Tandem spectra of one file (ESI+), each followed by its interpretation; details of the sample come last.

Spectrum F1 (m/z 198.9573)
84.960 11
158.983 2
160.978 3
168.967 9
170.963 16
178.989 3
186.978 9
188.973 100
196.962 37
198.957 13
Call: Reads as inorganic or metal-containing ion. It comes off at 0.6 min.

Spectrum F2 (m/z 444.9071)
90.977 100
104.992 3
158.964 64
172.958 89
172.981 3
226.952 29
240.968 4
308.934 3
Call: Reads as inorganic or metal-containing ion. It comes off at 0.6 min.

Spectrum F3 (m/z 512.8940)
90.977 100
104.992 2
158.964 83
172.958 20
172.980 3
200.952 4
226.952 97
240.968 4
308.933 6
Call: Reads as inorganic or metal-containing ion. It comes off at 0.6 min.

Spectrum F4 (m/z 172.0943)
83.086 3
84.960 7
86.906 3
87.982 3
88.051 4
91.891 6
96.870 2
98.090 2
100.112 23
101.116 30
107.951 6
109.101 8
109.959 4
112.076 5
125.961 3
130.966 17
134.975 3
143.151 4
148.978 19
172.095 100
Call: Small ions: 100.112 C6H14N+. It comes off at 0.6 min.

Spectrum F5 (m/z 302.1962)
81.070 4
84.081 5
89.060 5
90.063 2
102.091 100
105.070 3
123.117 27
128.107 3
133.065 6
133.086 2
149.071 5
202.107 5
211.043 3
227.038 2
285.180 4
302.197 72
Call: Tentatively CC1(C)CC(OC(=O)CCC(=O)O)CC(C)(C)N1CCO (C15H27NO5, [M+H]+). It comes off at 0.7 min.
Possible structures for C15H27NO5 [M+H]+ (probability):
- CC1(C)CC(OC(=O)CCC(=O)O)CC(C)(C)N1CCO: 63%
- CC1(C)CC(O)CC(C)(C)N1CCOC(=O)CCC(=O)O: 5%
- CCON1C(C)(C)CC(OC(=O)CCC(=O)O)CC1(C)C: 4%
- CC(O)N1C(C)(C)CC(OC(=O)CCC(=O)O)CC1(C)C: 3%
- something else: 25%
Peak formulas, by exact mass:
- 81.070 C6H9+
- 84.081 C5H10N+
- 89.060 C4H9O2+
- 102.091 C5H12NO+
- 123.117 C9H15+
- 133.065 C9H9O+
- 202.107 C9H16NO4+
- 302.197 precursor

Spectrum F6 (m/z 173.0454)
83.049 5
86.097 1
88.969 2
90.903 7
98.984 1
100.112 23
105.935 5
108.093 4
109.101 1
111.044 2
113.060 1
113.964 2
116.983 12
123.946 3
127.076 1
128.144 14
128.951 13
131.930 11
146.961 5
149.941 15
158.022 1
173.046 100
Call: Losses from the precursor: C4H8 to 116.983. Small ions: 111.044 C6H7O2+, 83.049 C5H7O+. It comes off at 0.7 min.

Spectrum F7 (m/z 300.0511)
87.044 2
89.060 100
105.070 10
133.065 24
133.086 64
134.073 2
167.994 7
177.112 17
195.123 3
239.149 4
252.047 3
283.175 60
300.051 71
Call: Small ions: 89.060 C4H9O2+. Possible markers: 89.060 (polyethylene glycol unit). It comes off at 0.7 min.

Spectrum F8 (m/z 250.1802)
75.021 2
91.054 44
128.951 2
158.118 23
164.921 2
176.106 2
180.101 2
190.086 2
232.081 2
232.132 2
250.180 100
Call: Ion C15H24NO2+, likely [M]+ of C15H24NO2; structure open. It comes off at 0.7 min.
Possible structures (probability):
- C[N+](C)(CCCCCC(=O)O)Cc1ccccc1 as [M]+ (in silico): 21%
- 8-(benzylamino)octanoic acid, O=C(O)CCCCCCCNCc1ccccc1 as [M+H]+: 3%
- something else: 76%
Peak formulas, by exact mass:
- 91.054 C7H7+
- 158.118 C8H16NO2+ loss of C7H8
- 250.180 precursor

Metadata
Source given for the study: Ocean Environmental Samples
Mass spectrometer: Q Exactive
Method: Q Exactive
Project: 220420 EcoHABMBARI0421 EnvMetabOrbi
Repository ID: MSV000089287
